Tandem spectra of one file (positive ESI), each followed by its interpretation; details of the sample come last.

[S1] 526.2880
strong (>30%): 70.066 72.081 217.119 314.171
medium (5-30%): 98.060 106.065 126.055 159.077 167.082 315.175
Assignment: Best ion formula, uncertain: C24H40N5O8+. Retention 2.2 min.

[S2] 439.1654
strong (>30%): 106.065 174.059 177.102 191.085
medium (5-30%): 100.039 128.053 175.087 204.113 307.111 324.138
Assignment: Ion C19H27N4O6S+, likely [M+H]+ of C19H26N4O6S; structure open. Likely class: Carboxylic acids and derivatives. A better scan would help confirm this. Retention 2.2 min.

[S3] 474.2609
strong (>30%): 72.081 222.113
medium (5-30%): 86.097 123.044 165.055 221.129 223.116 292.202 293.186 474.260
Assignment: Likely Di-dihydrocaffeoyl spermidine, O=C(CCc1ccc(O)c(O)c1)NCCCCNCCCNC(=O)CCc1ccc(O)c(O)c1 (C25H35N3O6, [M+H]+). Likely class: Phenols. Retention 2.2 min.
Chance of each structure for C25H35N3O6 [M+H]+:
- Di-dihydrocaffeoyl spermidine, O=C(CCc1ccc(O)c(O)c1)NCCCCNCCCNC(=O)CCc1ccc(O)c(O)c1 0.76
- NCCCCN(CCCNC(=O)CCc1ccc(O)c(O)c1)C(=O)CCc1ccc(O)c(O)c1 0.06
- NCCCNCCCCN(C(=O)CCc1ccc(O)c(O)c1)C(=O)CCc1ccc(O)c(O)c1 0.03
- NCCCN(CCCCNC(=O)CCc1ccc(O)c(O)c1)C(=O)CCc1ccc(O)c(O)c1 0.03
- something else 0.12

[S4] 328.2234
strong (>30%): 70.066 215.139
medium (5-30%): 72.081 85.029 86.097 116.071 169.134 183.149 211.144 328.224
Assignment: Tentatively CCC(C)C(NC(=O)C1CCCN1C(=O)C(N)C(C)C)C(=O)O or a related isomer (C16H29N3O4, [M+H]+). Retention 2.2 min.
Chance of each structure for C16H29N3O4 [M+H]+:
- Ile-Pro-Val, CCC(C)C(N)C(=O)N1CCCC1C(=O)NC(C(=O)O)C(C)C 0.28
- Leu-Pro-Val, CC(C)CC(N)C(=O)N1CCCC1C(=O)NC(C(=O)O)C(C)C 0.10
- CCC(C)C(NC(=O)C1CCCN1C(=O)C(N)C(C)C)C(=O)O 0.03
- something else 0.59

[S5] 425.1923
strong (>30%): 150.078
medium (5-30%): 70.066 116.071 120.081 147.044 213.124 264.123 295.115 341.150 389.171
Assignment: Best ion formula, uncertain: C20H29N2O8+. A better scan would help confirm this. Retention 2.2 min.

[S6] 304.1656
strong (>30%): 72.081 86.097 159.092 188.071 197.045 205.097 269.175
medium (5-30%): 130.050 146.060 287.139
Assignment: Likely Val-trp, CC(C)C(N)C(=O)NC(Cc1c[nH]c2ccccc12)C(=O)O or a close isomer (C16H21N3O3, [M+H]+). Retention 2.2 min.
Chance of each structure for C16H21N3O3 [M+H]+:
- Val-trp, CC(C)C(N)C(=O)NC(Cc1c[nH]c2ccccc12)C(=O)O 0.85
- something else 0.15

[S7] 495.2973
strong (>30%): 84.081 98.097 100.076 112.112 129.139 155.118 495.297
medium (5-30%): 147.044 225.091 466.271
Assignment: Tentatively O=C1CC(c2ccc(O)cc2)NCCCNCCCCN(C(=O)C=Cc2ccc(O)cc2)CCCN1 or a related isomer (C28H38N4O4, [M+H]+). Retention 2.2 min.
Chance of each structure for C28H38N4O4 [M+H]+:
- O=C1CC(c2ccc(O)cc2)NCCCNCCCCN(C(=O)C=Cc2ccc(O)cc2)CCCN1 0.40
- something else 0.60

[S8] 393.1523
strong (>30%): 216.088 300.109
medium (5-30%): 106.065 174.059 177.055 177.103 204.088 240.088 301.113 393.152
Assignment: [M+H]+ of C16H20N6O6; best candidate, uncertain: COC(=O)NC(C(=O)OC)C(O)Cc1c(C)nc2n(C)c3nc[nH]c3c(=O)n12. Retention 2.2 min.
Chance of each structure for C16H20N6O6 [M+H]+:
- COC(=O)NC(C(=O)OC)C(O)Cc1c(C)nc2n(C)c3nc[nH]c3c(=O)n12 0.62
- COC(=O)NC(CC(O)c1c(C)nc2n(C)c3nc[nH]c3c(=O)n12)C(=O)OC (in silico) 0.03
- something else 0.35

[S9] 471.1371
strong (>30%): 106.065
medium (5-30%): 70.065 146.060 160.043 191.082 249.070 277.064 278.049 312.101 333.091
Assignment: Ion C19H27N4O6S2+, likely [M+H]+ of C19H26N4O6S2; structure open. Retention 2.3 min.
Chance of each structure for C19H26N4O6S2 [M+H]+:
- CC1(C)SC(C(NC(=O)C(N)c2ccccc2)C(=O)NC(CS)C(=O)O)NC1C(=O)O (in silico) 0.19
- something else 0.81

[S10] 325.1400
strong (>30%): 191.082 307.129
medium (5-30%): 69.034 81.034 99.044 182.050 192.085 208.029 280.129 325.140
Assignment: Likely Quinoxalinedione + 2Methyl +, Cc1cc2[nH]c(=O)c(=O)n(CC(O)C(O)C(O)CO)c2cc1C (C15H20N2O6, [M+H]+). Likely class: Diazanaphthalenes. Retention 2.3 min.
Chance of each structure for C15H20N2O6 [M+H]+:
- Quinoxalinedione + 2Methyl +, Cc1cc2[nH]c(=O)c(=O)n(CC(O)C(O)C(O)CO)c2cc1C 0.81
- something else 0.19

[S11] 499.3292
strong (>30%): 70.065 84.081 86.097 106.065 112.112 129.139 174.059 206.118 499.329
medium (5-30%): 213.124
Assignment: Best ion formula, uncertain: C28H43N4O4+. Retention 2.3 min.
Chance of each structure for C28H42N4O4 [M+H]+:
- O=C(CCc1ccccc1O)NCCCNCCCCNCCCNC(=O)CCc1ccccc1O 0.11
- NCCCN(CCCCN(CCCN)C(=O)CCc1ccc(O)cc1)C(=O)CCc1ccc(O)cc1 (in silico) 0.05
- NCCCNCCCCN(CCCNC(=O)CCc1ccc(O)cc1)C(=O)CCc1ccc(O)cc1 (in silico) 0.03
- something else 0.81

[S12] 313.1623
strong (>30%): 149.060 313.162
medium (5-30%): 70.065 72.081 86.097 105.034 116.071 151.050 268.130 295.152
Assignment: By mass alone: 116.071 C5H10NO2+, 86.097 C5H12N+, 72.081 C4H10N+, 70.065 C4H8N+. Possible markers: 70.065 (proline immonium). Retention 2.3 min.

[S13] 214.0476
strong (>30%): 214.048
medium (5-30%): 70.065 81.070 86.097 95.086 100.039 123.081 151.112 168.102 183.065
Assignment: Best ion formula, uncertain: C10H9NNaO3+. This ion alone may not settle the call. Retention 2.3 min.

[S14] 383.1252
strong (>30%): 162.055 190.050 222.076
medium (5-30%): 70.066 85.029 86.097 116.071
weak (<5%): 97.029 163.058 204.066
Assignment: By mass alone: 116.071 C5H10NO2+, 86.097 C5H12N+, 85.029 C4H5O2+, 70.066 C4H8N+. Retention 2.3 min.

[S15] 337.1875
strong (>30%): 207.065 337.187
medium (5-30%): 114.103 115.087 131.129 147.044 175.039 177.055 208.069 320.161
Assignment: [M+H]+ of C16H24N4O4; best candidate, uncertain: Sinapoylagmatine, COc1cc(C=CC(=O)NCCCCN=C(N)N)cc(OC)c1O. Retention 2.3 min.
Chance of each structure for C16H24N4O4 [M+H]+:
- Sinapoylagmatine, COc1cc(C=CC(=O)NCCCCN=C(N)N)cc(OC)c1O 0.64
- something else 0.36

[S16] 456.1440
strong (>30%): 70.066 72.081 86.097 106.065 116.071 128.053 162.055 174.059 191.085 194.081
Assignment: Formula candidates: C19H26N3O8S+ (96% of fragment height). If right, neutral C19H25N3O8S, [M+H]+. By mass alone: 116.071 C5H10NO2+, 106.065 C7H8N+, 86.097 C5H12N+, 72.081 C4H10N+, 70.066 C4H8N+. Possible markers: 86.097 (leucine or isoleucine immonium), 70.066 (proline immonium). Retention 2.3 min.

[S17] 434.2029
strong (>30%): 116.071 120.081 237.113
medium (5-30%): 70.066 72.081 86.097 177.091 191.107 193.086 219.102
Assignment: Ion formula C19H32NO10+; adduct and structure open. A better scan would help confirm this. Retention 2.3 min.

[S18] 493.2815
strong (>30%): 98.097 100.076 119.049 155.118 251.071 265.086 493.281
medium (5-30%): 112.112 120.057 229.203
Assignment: Tentatively O=C1C2c3cc(ccc3OC2c2ccc(O)cc2)C2CC(O)=NCCCN1CCCCNCCCN2 or a related isomer (C28H36N4O4, [M+H]+). Retention 2.3 min.
Chance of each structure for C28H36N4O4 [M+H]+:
- O=C1C2c3cc(ccc3OC2c2ccc(O)cc2)C2CC(O)=NCCCN1CCCCNCCCN2 0.35
- O=C1CC2NCCCNCCCCN(CCCN1)C(=O)C=Cc1ccc(O)c(c1)Oc1ccc2cc1 0.12
- O=C1CC2NCCCNCCCCN(CCCN1)C(=O)C1c3c(cccc32)OC1c1ccc(O)cc1 0.11
- O=C1CC2NCCCCNCCCN(CCCN1)C(=O)C1c3cc2ccc3OC1c1ccc(O)cc1 0.06
- something else 0.36

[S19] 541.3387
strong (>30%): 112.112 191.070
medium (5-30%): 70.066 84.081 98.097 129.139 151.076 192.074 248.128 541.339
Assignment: Ion C30H45N4O5+, likely [M+H]+ of C30H44N4O5; structure open. Retention 2.3 min.

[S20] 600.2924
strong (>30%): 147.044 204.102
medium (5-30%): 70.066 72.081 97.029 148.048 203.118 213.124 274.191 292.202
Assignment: Best ion formula, uncertain: C31H42N3O9+. Retention 2.3 min.

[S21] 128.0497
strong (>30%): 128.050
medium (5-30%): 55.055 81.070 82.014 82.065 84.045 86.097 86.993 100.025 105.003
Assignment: Best ion formula, uncertain: C9H6N+. This ion alone may not settle the call. Retention 2.3 min.

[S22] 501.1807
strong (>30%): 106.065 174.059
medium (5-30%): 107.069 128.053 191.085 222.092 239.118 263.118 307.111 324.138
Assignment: Formula candidates: C24H29N4O6S+ (97% of fragment height). By mass alone: 106.065 C7H8N+. Retention 2.3 min.

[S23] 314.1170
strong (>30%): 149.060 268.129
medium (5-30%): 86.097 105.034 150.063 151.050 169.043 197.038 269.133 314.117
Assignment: Formula candidates: C13H20N3O4S+ (93% of fragment height). If right, neutral C13H19N3O4S, [M+H]+. By mass alone: 86.097 C5H12N+. Retention 2.3 min.

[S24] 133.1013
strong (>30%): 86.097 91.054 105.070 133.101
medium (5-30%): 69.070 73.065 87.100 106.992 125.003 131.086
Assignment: Losses from the precursor: C2H4 to 105.070, C3H6 to 91.054. By mass alone: 131.086 C10H11+, 105.070 C8H9+, 91.054 C7H7+. Possible markers: 91.054 (benzyl or tropylium). Retention 2.4 min.

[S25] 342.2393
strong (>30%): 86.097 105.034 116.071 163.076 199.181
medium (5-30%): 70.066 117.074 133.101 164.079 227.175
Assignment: Tentatively Ile-Ile-Pro, CCC(C)C(N)C(=O)NC(C(=O)N1CCCC1C(=O)O)C(C)CC or a related isomer (C17H31N3O4, [M+H]+). Retention 2.4 min.
Chance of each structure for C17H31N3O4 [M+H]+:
- Ile-Ile-Pro, CCC(C)C(N)C(=O)NC(C(=O)N1CCCC1C(=O)O)C(C)CC 0.07
- Ile-Leu-Pro, CCC(C)C(N)C(=O)NC(CC(C)C)C(=O)N1CCCC1C(=O)O 0.04
- something else 0.89

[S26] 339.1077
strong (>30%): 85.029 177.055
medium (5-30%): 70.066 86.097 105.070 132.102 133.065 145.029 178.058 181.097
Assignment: Losses from the precursor: C6H10O5 to 177.055. By mass alone: 132.102 C6H14NO2+, 105.070 C8H9+, 86.097 C5H12N+, 85.029 C4H5O2+, 70.066 C4H8N+. Possible markers: 86.097 (leucine or isoleucine immonium), 70.066 (proline immonium). Retention 2.4 min.

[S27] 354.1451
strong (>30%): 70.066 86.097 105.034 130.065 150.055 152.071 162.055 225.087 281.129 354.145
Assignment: Ion C19H20N3O4+, likely [M+H]+ of C19H19N3O4; structure open. Retention 2.4 min.
Chance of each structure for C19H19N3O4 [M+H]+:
- Cc1ncc(CO)c(C2NC(C(=O)O)Cc3c2[nH]c2ccccc32)c1O 0.36
- Cc1ncc(CO)c(C=NC(Cc2c[nH]c3ccccc23)C(=O)O)c1O 0.09
- O=C(O)C1=CC(=CC=NC(Cc2c[nH]c3ccccc23)C(=O)O)CCN1 0.07
- something else 0.48

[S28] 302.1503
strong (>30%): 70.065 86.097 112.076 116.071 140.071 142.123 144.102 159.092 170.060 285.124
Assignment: Likely trp-pro, NC(Cc1c[nH]c2ccccc12)C(=O)N1CCCC1C(=O)O or a close isomer (C16H19N3O3, [M+H]+). Likely class: Carboxylic acids and derivatives. Retention 2.4 min.
Chance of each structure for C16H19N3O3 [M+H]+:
- trp-pro, NC(Cc1c[nH]c2ccccc12)C(=O)N1CCCC1C(=O)O 0.77
- something else 0.23

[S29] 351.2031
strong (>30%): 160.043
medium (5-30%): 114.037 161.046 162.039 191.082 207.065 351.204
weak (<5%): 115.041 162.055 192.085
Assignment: Ion formula C17H27N4O4+; adduct and structure open. A better scan would help confirm this. Much of the strong signal is not assigned to this ion. Retention 2.4 min.

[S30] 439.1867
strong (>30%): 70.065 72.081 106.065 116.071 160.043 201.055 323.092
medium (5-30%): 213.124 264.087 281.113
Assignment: Ion C24H27N2O6+, likely [M+H]+ of C24H26N2O6; structure open. A better scan would help confirm this. Retention 2.4 min.

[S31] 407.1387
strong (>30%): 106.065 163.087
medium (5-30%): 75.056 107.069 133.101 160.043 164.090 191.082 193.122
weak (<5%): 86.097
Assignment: Tentatively CNC(=O)NC(C(=O)NC1C(=O)N2C1SC(C)(C)C2C(=O)O)c1ccccc1 or a related isomer (C18H22N4O5S, [M+H]+). Likely class: Peptidomimetics. Retention 2.4 min.
Chance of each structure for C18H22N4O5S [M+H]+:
- CC1(C)SC2C(NC(=O)C(NC(=O)CN)c3ccccc3)C(=O)N2C1C(=O)O 0.30
- CNC(=O)NC(C(=O)NC1C(=O)N2C1SC(C)(C)C2C(=O)O)c1ccccc1 0.11
- something else 0.59

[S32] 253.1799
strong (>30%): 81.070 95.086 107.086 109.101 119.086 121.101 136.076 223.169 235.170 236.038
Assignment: Ion C15H25O3+, likely [M+H]+ of C15H24O3; structure open. Retention 2.4 min.

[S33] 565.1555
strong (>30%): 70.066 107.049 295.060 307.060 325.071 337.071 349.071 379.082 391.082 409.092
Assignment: By mass alone: 107.049 C7H7O+, 70.066 C4H8N+. Possible markers: 70.066 (proline immonium). Retention 2.4 min.

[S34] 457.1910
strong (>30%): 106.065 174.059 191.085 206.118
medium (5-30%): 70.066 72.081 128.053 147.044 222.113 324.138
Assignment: Formula candidates: C23H29N4O4S+ (97% of fragment height). If right, neutral C23H28N4O4S, [M+H]+. By mass alone: 106.065 C7H8N+, 72.081 C4H10N+, 70.066 C4H8N+. Possible markers: 70.066 (proline immonium). Retention 2.4 min.

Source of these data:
Species: Mus musculus
Acquired on: Q Exactive
Sample: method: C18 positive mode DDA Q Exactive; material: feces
Study: Maternal Infant Mouse Antibiotics
Repository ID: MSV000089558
